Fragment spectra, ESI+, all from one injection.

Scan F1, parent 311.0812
over 50% at m/z 156.077 [C6H10N3O2+].
10 to 50% at m/z 156.011 [C6H6NO2S+], 108.044 [C6H6NO+], 311.081 [precursor], 92.050 [C6H6N+], 245.103 [C12H13N4O2+], 154.061 [C6H8N3O2+].
up to 10% at m/z 218.023 [C6H8N3O4S+], 173.059, 155.069.
Likely Sulfadimethoxine, COc1cc(NS(=O)(=O)c2ccc(N)cc2)nc(OC)n1 (C12H14N4O4S, [M+H]+). Class: Benzene and substituted derivatives. Confidence 0.79. Retention 4.3 min.
Possible structures for C12H14N4O4S [M+H]+ (probability): Sulfadimethoxine, COc1cc(NS(=O)(=O)c2ccc(N)cc2)nc(OC)n1 (0.79) | sulphamoprine, COc1cc(OC)nc(NS(=O)(=O)c2ccc(N)cc2)n1 (0.09) | Sulfadoxine, COc1ncnc(NS(=O)(=O)c2ccc(N)cc2)c1OC (0.05) | none of these (0.07)

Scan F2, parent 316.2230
over 50% at m/z 149.059 [C9H9O2+], 143.118 [C7H15N2O+].
10 to 50% at m/z 146.119, 72.082, 105.034 [C7H5O+], 127.086 [C6H11N2O+], 150.062.
up to 10% at m/z 171.114, 155.081 [C7H11N2O2+], 257.185 [C13H25N2O3+].
Ion formula probably C15H30N3O4+. The call may need more than this one scan. Confidence 0.74. Retention 3.7 min.
Possible structures for C15H29N3O4 [M+H]+ (probability): CC(C)C(N)C(=O)NC(C(=O)NC(C(=O)O)C(C)C)C(C)C (0.24) | none of these (0.76)

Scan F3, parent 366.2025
over 50% at m/z 136.076 [C8H10NO+], 173.128 [C8H17N2O2+].
10 to 50% at m/z 129.102 [C6H13N2O+], 193.086 [C11H13O3+], 210.112 [C11H16NO3+], 86.097 [C5H12N+], 151.075 [C9H11O2+], 120.081 [C8H10N+], 128.106 [C7H14NO+].
up to 10% at m/z 137.079.
Ion C18H28N3O5+, likely [M+H]+ of C18H27N3O5; structure open. Confidence 0.94. Retention 3.7 min.
Possible structures for C18H27N3O5 [M+H]+ (probability): Ala-Tyr-Leu, CC(C)CC(NC(=O)C(Cc1ccc(O)cc1)NC(=O)C(C)N)C(=O)O (0.05) | Ala-Tyr-Ile, CCC(C)C(NC(=O)C(Cc1ccc(O)cc1)NC(=O)C(C)N)C(=O)O (0.04) | Tyr-Ala-Leu, CC(C)CC(NC(=O)C(C)NC(=O)C(N)Cc1ccc(O)cc1)C(=O)O (0.04) | none of these (0.87)

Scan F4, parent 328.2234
over 50% at m/z 116.070 [C5H10NO2+], 185.165 [C10H21N2O+].
10 to 50% at m/z 86.096 [C5H12N+], 149.059 [C9H9O2+], 72.081 [C4H10N+], 229.155 [C11H21N2O3+], 183.149 [C10H19N2O+], 70.066, 215.139 [C10H19N2O3+].
up to 10% at m/z 186.172.
Tentatively Leu-Val-Pro, CC(C)CC(N)C(=O)NC(C(=O)N1CCCC1C(=O)O)C(C)C or a related isomer (C16H29N3O4, [M+H]+). Class: Carboxylic acids and derivatives. Confidence 0.52. Retention 2.9 min.
Possible structures for C16H29N3O4 [M+H]+ (probability): Ile-Val-Pro, CCC(C)C(N)C(=O)NC(C(=O)N1CCCC1C(=O)O)C(C)C (0.10) | Val-Ile-Pro, CCC(C)C(NC(=O)C(N)C(C)C)C(=O)N1CCCC1C(=O)O (0.08) | Leu-Val-Pro, CC(C)CC(N)C(=O)NC(C(=O)N1CCCC1C(=O)O)C(C)C (0.06) | Val-Leu-Pro, CC(C)CC(NC(=O)C(N)C(C)C)C(=O)N1CCCC1C(=O)O (0.04) | none of these (0.72)

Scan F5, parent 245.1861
over 50% at m/z 86.097 [C5H12N+].
10 to 50% at m/z 84.045 [C4H6NO+], 132.099.
up to 10% at m/z 87.099, 152.105, 130.053, 197.125.
Likely Leucylleucine, CC(C)CC(N)C(=O)NC(CC(C)C)C(=O)O or a close isomer (C12H24N2O3, [M+H]+). Confidence 0.78. Retention 3.0 min.
Possible structures for C12H24N2O3 [M+H]+ (probability): Leucylleucine, CC(C)CC(N)C(=O)NC(CC(C)C)C(=O)O (0.22) | H-Leu-Ile-OH, CCC(C)C(NC(=O)C(N)CC(C)C)C(=O)O (0.11) | H-Ile-Leu-OH, CCC(C)C(N)C(=O)NC(CC(C)C)C(=O)O (0.06) | Isoleucylisoleucine, CCC(C)C(N)C(=O)NC(C(=O)O)C(C)CC (0.03) | none of these (0.58)

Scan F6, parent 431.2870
over 50% at m/z 171.149 [C9H19N2O+].
10 to 50% at m/z 199.144 [C10H19N2O2+], 86.097 [C5H12N+], 233.151 [C13H19N3O+•], 185.164 [C10H21N2O+], 172.153.
up to 10% at m/z 72.081 [C4H10N+], 215.138, 213.160 [C11H21N2O2+], 200.149.
Ion C20H39N4O6+, likely [M+H]+ of C20H38N4O6; structure open. Confidence 0.99. Retention 2.9 min.
Possible structures for C20H38N4O6 [M+H]+ (probability): CC(C)CC(NC(=O)C(NC(=O)C(N)C(C)C)C(C)C)C(=O)NC(C(=O)O)C(C)O (in silico) (0.08) | CCC(C)C(NC(=O)C(NC(=O)C(N)C(C)C)C(C)C)C(=O)NC(C(=O)O)C(C)O (in silico) (0.05) | none of these (0.87)

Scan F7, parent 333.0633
over 50% at m/z 149.060 [C9H9O2+], 333.064 [precursor].
10 to 50% at m/z 143.116, 105.034 [C7H5O+], 86.097, 144.121, 160.134, 150.063.
up to 10% at m/z 161.137, 87.100.
Likely Sulfadimethoxine, COc1cc(NS(=O)(=O)c2ccc(N)cc2)nc(OC)n1 (C12H14N4O4S, [M+Na]+). Another ion of the same compound would help confirm this. Confidence 0.74. Retention 4.4 min.

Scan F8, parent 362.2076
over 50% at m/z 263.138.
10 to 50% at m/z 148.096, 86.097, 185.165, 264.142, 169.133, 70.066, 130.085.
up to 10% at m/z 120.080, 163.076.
Ion C19H28N3O4+, likely [M+H]+ of C19H27N3O4; structure open. Retention 3.5 min.

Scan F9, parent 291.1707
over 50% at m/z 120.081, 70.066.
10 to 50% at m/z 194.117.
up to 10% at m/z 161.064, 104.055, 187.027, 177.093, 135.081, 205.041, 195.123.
Low-mass fragments fit 135.081 C9H11O+, 120.081 C8H10N+. Commonly read as 120.081 (phenylalanine immonium), though other structures fit. Retention 3.9 min.

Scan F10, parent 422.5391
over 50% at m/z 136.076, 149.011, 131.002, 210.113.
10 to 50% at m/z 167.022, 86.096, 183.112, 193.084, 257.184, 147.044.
Low-mass fragments fit 136.076 C8H10NO+, 86.096 C5H12N+. Commonly read as 136.076 (tyrosine immonium), 86.096 (leucine or isoleucine immonium), though other structures fit. Retention 4.2 min.

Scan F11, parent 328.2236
over 50% at m/z 116.071 [C5H10NO2+].
10 to 50% at m/z 185.166 [C10H21N2O+], 86.097 [C5H12N+], 149.062, 72.080 [C4H10N+], 120.007, 122.002, 229.157 [C14H19N3+•], 117.074.
up to 10% at m/z 150.038.
Ion C16H30N3O4+, likely [M+H]+ of C16H29N3O4; structure open. Confidence 0.89. Retention 2.7 min.
Possible structures for C16H29N3O4 [M+H]+ (probability): Ile-Val-Pro, CCC(C)C(N)C(=O)NC(C(=O)N1CCCC1C(=O)O)C(C)C (0.13) | Val-Ile-Pro, CCC(C)C(NC(=O)C(N)C(C)C)C(=O)N1CCCC1C(=O)O (0.11) | Val-Leu-Pro, CC(C)CC(NC(=O)C(N)C(C)C)C(=O)N1CCCC1C(=O)O (0.09) | Leu-Val-Pro, CC(C)CC(N)C(=O)NC(C(=O)N1CCCC1C(=O)O)C(C)C (0.07) | none of these (0.60)

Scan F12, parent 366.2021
over 50% at m/z 173.128 [C8H17N2O2+].
10 to 50% at m/z 128.107 [C7H14NO+], 120.080 [C8H10N+].
up to 10% at m/z 174.132, 101.071 [C4H9N2O+], 129.104, 201.123 [C9H17N2O3+], 155.117, 166.088, 72.082.
Tentatively Thr-Val-Phe, CC(C)C(NC(=O)C(N)C(C)O)C(=O)NC(Cc1ccccc1)C(=O)O or a related isomer (C18H27N3O5, [M+H]+). Confidence 0.53. Retention 3.2 min.
Possible structures for C18H27N3O5 [M+H]+ (probability): Thr-Val-Phe, CC(C)C(NC(=O)C(N)C(C)O)C(=O)NC(Cc1ccccc1)C(=O)O (0.53) | none of these (0.47)

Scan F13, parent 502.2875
over 50% at m/z 203.102 [C8H15N2O4+], 173.128 [C8H17N2O2+].
10 to 50% at m/z 201.124 [C9H17N2O3+], 204.106.
up to 10% at m/z 275.124 [C11H19N2O6+], 215.141, 187.106, 174.131, 70.064 [C4H8N+], 72.081 [C4H10N+].
Ion formula probably C22H40N5O8+. The call may need more than this one scan. Confidence 0.60. Retention 3.2 min.

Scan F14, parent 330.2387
over 50% at m/z 149.060 [C9H9O2+], 143.117 [C7H15N2O+], 86.097 [C5H12N+].
10 to 50% at m/z 105.033 [C7H5O+], 160.135.
up to 10% at m/z 144.120, 150.064.
Ion formula probably C16H32N3O4+. The call may need more than this one scan. Confidence 0.56. Retention 4.4 min.
Possible structures for C16H31N3O4 [M+H]+ (probability): Leu-Val-Val, CC(C)CC(N)C(=O)NC(C(=O)NC(C(=O)O)C(C)C)C(C)C (0.10) | Ile-Val-Val, CCC(C)C(N)C(=O)NC(C(=O)NC(C(=O)O)C(C)C)C(C)C (0.05) | none of these (0.85)

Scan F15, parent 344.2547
over 50% at m/z 86.097 [C5H12N+], 185.165 [C10H21N2O+].
10 to 50% at m/z 72.081 [C4H10N+], 245.186 [C12H25N2O3+], 229.155 [C11H21N2O3+].
up to 10% at m/z 186.168, 213.162, 197.128 [C10H17N2O2+], 132.102 [C6H14NO2+], 87.100.
Tentatively Val-Leu-Ile, CCC(C)C(NC(=O)C(CC(C)C)NC(=O)C(N)C(C)C)C(=O)O or a related isomer (C17H33N3O4, [M+H]+). Confidence 0.51. Retention 3.6 min.
Possible structures for C17H33N3O4 [M+H]+ (probability): Val-Ile-Ile, CCC(C)C(NC(=O)C(NC(=O)C(N)C(C)C)C(C)CC)C(=O)O (0.06) | Val-Ile-Leu, CCC(C)C(NC(=O)C(N)C(C)C)C(=O)NC(CC(C)C)C(=O)O (0.04) | Val-Leu-Ile, CCC(C)C(NC(=O)C(CC(C)C)NC(=O)C(N)C(C)C)C(=O)O (0.03) | none of these (0.87)

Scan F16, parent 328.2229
over 50% at m/z 116.071 [C5H10NO2+], 185.164 [C10H21N2O+], 86.096 [C5H12N+].
10 to 50% at m/z 149.059 [C9H9O2+], 72.082, 229.154 [C11H21N2O3+], 183.149 [C10H19N2O+], 70.066 [C4H8N+].
up to 10% at m/z 186.169, 105.033 [C7H5O+].
Tentatively Leu-Val-Pro, CC(C)CC(N)C(=O)NC(C(=O)N1CCCC1C(=O)O)C(C)C or a related isomer (C16H29N3O4, [M+H]+). Confidence 0.52. Retention 2.8 min.
Possible structures for C16H29N3O4 [M+H]+ (probability): Ile-Val-Pro, CCC(C)C(N)C(=O)NC(C(=O)N1CCCC1C(=O)O)C(C)C (0.10) | Val-Ile-Pro, CCC(C)C(NC(=O)C(N)C(C)C)C(=O)N1CCCC1C(=O)O (0.08) | Leu-Val-Pro, CC(C)CC(N)C(=O)NC(C(=O)N1CCCC1C(=O)O)C(C)C (0.06) | Val-Leu-Pro, CC(C)CC(NC(=O)C(N)C(C)C)C(=O)N1CCCC1C(=O)O (0.04) | none of these (0.72)

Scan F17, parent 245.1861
over 50% at m/z 86.096 [C5H12N+].
10 to 50% at m/z 144.103, 132.103.
up to 10% at m/z 70.065 [C4H8N+], 86.071.
Likely Leucylleucine, CC(C)CC(N)C(=O)NC(CC(C)C)C(=O)O or a close isomer (C12H24N2O3, [M+H]+). Class: Carboxylic acids and derivatives. A better scan would help confirm this. Confidence 0.76. Retention 3.1 min.
Possible structures for C12H24N2O3 [M+H]+ (probability): Leucylleucine, CC(C)CC(N)C(=O)NC(CC(C)C)C(=O)O (0.21) | H-Leu-Ile-OH, CCC(C)C(NC(=O)C(N)CC(C)C)C(=O)O (0.10) | H-Ile-Leu-OH, CCC(C)C(N)C(=O)NC(CC(C)C)C(=O)O (0.06) | Isoleucylisoleucine, CCC(C)C(N)C(=O)NC(C(=O)O)C(C)CC (0.03) | none of these (0.60)

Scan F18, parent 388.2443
over 50% at m/z 86.097 [C5H12N+], 199.181 [C11H23N2O+].
10 to 50% at m/z 162.075, 116.070 [C5H10NO2+], 173.128 [C8H17N2O2+], 275.162.
up to 10% at m/z 102.056 [C4H8NO2+], 128.106 [C7H14NO+], 200.186, 227.177.
Ion C18H34N3O6+, likely [M+H]+ of C18H33N3O6; structure open. Confidence 0.82. Retention 3.7 min.

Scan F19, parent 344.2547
over 50% at m/z 86.097 [C5H12N+].
10 to 50% at m/z 199.180 [C11H23N2O+], 229.154 [C11H21N2O3+], 231.170 [C11H23N2O3+].
up to 10% at m/z 227.174 [C12H23N2O2+], 87.099, 200.185, 144.102 [C7H14NO2+], 187.144 [C9H19N2O2+], 163.077.
Tentatively Leu-Ile-Val, CCC(C)C(NC(=O)C(N)CC(C)C)C(=O)NC(C(=O)O)C(C)C or a related isomer (C17H33N3O4, [M+H]+). Confidence 0.52. Retention 3.5 min.
Possible structures for C17H33N3O4 [M+H]+ (probability): Ile-Ile-Val, CCC(C)C(N)C(=O)NC(C(=O)NC(C(=O)O)C(C)C)C(C)CC (0.18) | Leu-Ile-Val, CCC(C)C(NC(=O)C(N)CC(C)C)C(=O)NC(C(=O)O)C(C)C (0.07) | Ile-Leu-Val, CCC(C)C(N)C(=O)NC(CC(C)C)C(=O)NC(C(=O)O)C(C)C (0.07) | Leu-Leu-Val, CC(C)CC(N)C(=O)NC(CC(C)C)C(=O)NC(C(=O)O)C(C)C (0.05) | none of these (0.63)

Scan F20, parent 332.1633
over 50% at m/z 149.060 [C9H9O2+].
10 to 50% at m/z 127.087, 143.117, 120.080, 105.033 [C7H5O+], 72.083, 155.082, 158.077.
up to 10% at m/z 150.064, 86.096.
Ion formula probably C16H27ClNO4+. The call may need more than this one scan. Confidence 0.57. Retention 3.3 min.
Possible structures for C16H23ClO4 [M+NH4]+ (probability): O=C(OCCOCCOCCCCCCl)c1ccccc1 (in silico) (0.12) | none of these (0.88)

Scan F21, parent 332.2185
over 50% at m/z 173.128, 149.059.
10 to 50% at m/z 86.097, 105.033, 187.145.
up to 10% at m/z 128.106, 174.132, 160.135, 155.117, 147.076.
Low-mass fragments fit 173.128 C8H17N2O2+, 86.097 C5H12N+. Commonly read as 86.097 (leucine or isoleucine immonium), though other structures fit. Retention 3.4 min.

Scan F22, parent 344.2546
over 50% at m/z 229.154 [C11H21N2O3+].
10 to 50% at m/z 86.097 [C5H12N+], 187.143, 70.066, 230.159, 199.180 [C11H23N2O+].
up to 10% at m/z 183.148, 163.074, 142.122 [C8H16NO+], 105.035.
Ion C17H34N3O4+, likely [M+H]+ of C17H33N3O4; structure open. Confidence 0.76. Retention 3.5 min.

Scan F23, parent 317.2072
over 50% at m/z 149.060 [C9H9O2+].
10 to 50% at m/z 158.082 [C7H12NO3+], 130.085 [C6H12NO2+], 204.124, 105.033 [C7H5O+], 143.118 [C7H15N2O+], 86.096 [C5H12N+], 84.045 [C4H6NO+].
up to 10% at m/z 150.064, 146.118 [C7H16NO2+].
Ion C15H29N2O5+, likely [M+H]+ of C15H28N2O5; structure open. Confidence 0.84. Retention 4.0 min.
Possible structures for C15H28N2O5 [M+H]+ (probability): CCOC(=O)CCC(NC(=O)C(N)CC(C)C)C(=O)OCC (0.18) | none of these (0.82)

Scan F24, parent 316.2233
over 50% at m/z 149.059 [C9H9O2+].
10 to 50% at m/z 105.033 [C7H5O+], 86.097 [C5H12N+], 171.149 [C9H19N2O+], 72.082, 185.164, 118.086 [C5H12NO2+], 150.061.
up to 10% at m/z 143.117 [C7H15N2O+], 217.154 [C10H21N2O3+].
Ion formula probably C15H30N3O4+. Confidence 0.60. Retention 3.2 min.
Possible structures for C15H29N3O4 [M+H]+ (probability): CC(C)C(N)C(=O)NC(C(=O)NC(C(=O)O)C(C)C)C(C)C (0.20) | none of these (0.80)

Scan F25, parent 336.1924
over 50% at m/z 143.118 [C7H15N2O+].
10 to 50% at m/z 120.080 [C8H10N+], 72.081 [C4H10N+], 166.087.
up to 10% at m/z 171.112 [C8H15N2O2+], 144.120, 149.059 [C9H9O2+], 149.013.
Tentatively Ala-Val-Phe, CC(N)C(=O)NC(C(=O)NC(Cc1ccccc1)C(=O)O)C(C)C or a related isomer (C17H25N3O4, [M+H]+). Confidence 0.53. Retention 3.3 min.
Possible structures for C17H25N3O4 [M+H]+ (probability): Ala-Val-Phe, CC(N)C(=O)NC(C(=O)NC(Cc1ccccc1)C(=O)O)C(C)C (0.25) | Val-Ala-Phe, CC(NC(=O)C(N)C(C)C)C(=O)NC(Cc1ccccc1)C(=O)O (0.07) | none of these (0.68)

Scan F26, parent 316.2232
over 50% at m/z 149.059 [C9H9O2+].
10 to 50% at m/z 129.102 [C6H13N2O+], 105.034 [C7H5O+], 86.097 [C5H12N+], 160.134 [C8H18NO2+], 150.064.
up to 10% at m/z 132.101, 146.118 [C7H16NO2+], 72.080 [C4H10N+], 130.085.
Ion formula probably C15H30N3O4+. The call may need more than this one scan. Confidence 0.52. Retention 4.1 min.

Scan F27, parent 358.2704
over 50% at m/z 86.097 [C5H12N+].
10 to 50% at m/z 199.180 [C11H23N2O+], 245.186 [C12H25N2O3+].
up to 10% at m/z 163.039 [C9H7O3+], 87.100, 227.175 [C12H23N2O2+], 200.184.
Ion C18H36N3O4+, likely [M+H]+ of C18H35N3O4; structure open. Confidence 0.98. Retention 3.9 min.
Possible structures for C18H35N3O4 [M+H]+ (probability): Leu-leu-leu, CC(C)CC(N)C(=O)NC(CC(C)C)C(=O)NC(CC(C)C)C(=O)O (0.15) | Ile-Ile-Ile, CCC(C)C(N)C(=O)NC(C(=O)NC(C(=O)O)C(C)CC)C(C)CC (0.04) | none of these (0.81)

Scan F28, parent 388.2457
over 50% at m/z 129.102 [C6H13N2O+], 157.097 [C7H13N2O2+].
10 to 50% at m/z 72.082 [C4H10N+], 158.100, 86.096 [C5H12N+], 176.090, 132.103 [C6H14NO2+], 130.107, 231.168.
up to 10% at m/z 70.065 [C4H8N+].
Ion C18H34N3O6+, likely [M+H]+ of C18H33N3O6; structure open. A better scan would help confirm this. Confidence 0.86. Retention 3.5 min.

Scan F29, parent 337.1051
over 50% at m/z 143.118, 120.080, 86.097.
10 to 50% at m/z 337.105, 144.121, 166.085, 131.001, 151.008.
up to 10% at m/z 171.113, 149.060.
Low-mass fragments fit 143.118 C7H15N2O+, 120.080 C8H10N+. Commonly read as 120.080 (phenylalanine immonium), though other structures fit. Retention 3.8 min.

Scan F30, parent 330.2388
over 50% at m/z 86.097 [C5H12N+], 185.165 [C10H21N2O+], 149.060 [C9H9O2+].
10 to 50% at m/z 118.086 [C5H12NO2+], 158.096 [C11H12N+], 183.091, 217.153, 72.081 [C4H10N+], 105.034 [C7H5O+], 125.070 [C6H9N2O+].
Tentatively Ile-Val-Val, CCC(C)C(N)C(=O)NC(C(=O)NC(C(=O)O)C(C)C)C(C)C or a related isomer (C16H31N3O4, [M+H]+). Confidence 0.51. Retention 3.6 min.
Possible structures for C16H31N3O4 [M+H]+ (probability): Ile-Val-Val, CCC(C)C(N)C(=O)NC(C(=O)NC(C(=O)O)C(C)C)C(C)C (0.24) | Leu-Val-Val, CC(C)CC(N)C(=O)NC(C(=O)NC(C(=O)O)C(C)C)C(C)C (0.12) | none of these (0.64)

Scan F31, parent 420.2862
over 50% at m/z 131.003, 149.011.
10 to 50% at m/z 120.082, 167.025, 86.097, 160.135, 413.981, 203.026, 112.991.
Ion C23H38N3O4+, likely [M+H]+ of C23H37N3O4; structure open. Retention 5.1 min.

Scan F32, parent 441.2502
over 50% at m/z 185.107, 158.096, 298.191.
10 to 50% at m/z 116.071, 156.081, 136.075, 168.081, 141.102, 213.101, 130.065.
Low-mass fragments fit 158.096 C11H12N+, 156.081 C11H10N+, 141.102 C7H13N2O+, 130.065 C9H8N+, 116.071 C5H10NO2+. Ranked ion formulas (unconfirmed): C24H33N4O4+ (77% of fragment height). Retention 4.0 min.

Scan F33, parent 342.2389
over 50% at m/z 229.155 [C11H21N2O3+].
10 to 50% at m/z 70.066 [C4H8N+], 183.148 [C10H19N2O+], 86.097 [C5H12N+], 230.156.
up to 10% at m/z 105.033 [C7H5O+], 163.077, 211.145, 141.103.
Ion C17H32N3O4+, likely [M+H]+ of C17H31N3O4; structure open. A better scan would help confirm this. Confidence 0.92. Retention 3.6 min.

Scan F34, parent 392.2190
over 50% at m/z 229.155 [C11H21N2O3+], 136.076 [C8H10NO+].
10 to 50% at m/z 230.157, 70.066 [C4H8N+].
up to 10% at m/z 233.130, 187.145 [C9H19N2O2+], 183.149 [C10H19N2O+], 119.048, 137.078, 120.082.
Tentatively Tyr-Pro-Ile, CCC(C)C(NC(=O)C1CCCN1C(=O)C(N)Cc1ccc(O)cc1)C(=O)O or a related isomer (C20H29N3O5, [M+H]+). Confidence 0.52. Retention 3.4 min.
Possible structures for C20H29N3O5 [M+H]+ (probability): Tyr-Pro-Ile, CCC(C)C(NC(=O)C1CCCN1C(=O)C(N)Cc1ccc(O)cc1)C(=O)O (0.11) | none of these (0.89)

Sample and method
Source given for the study: food metagenome
Instrument: maXis
Run details: material: beverage; extract: ethanol-water; method: C18 reverse phase, positive ESI, maXis Impact HD
Project: GFOP - Food - Plate1-26;28
Keywords: Food, Global FoodOmics, GFOP, Beverage
Repository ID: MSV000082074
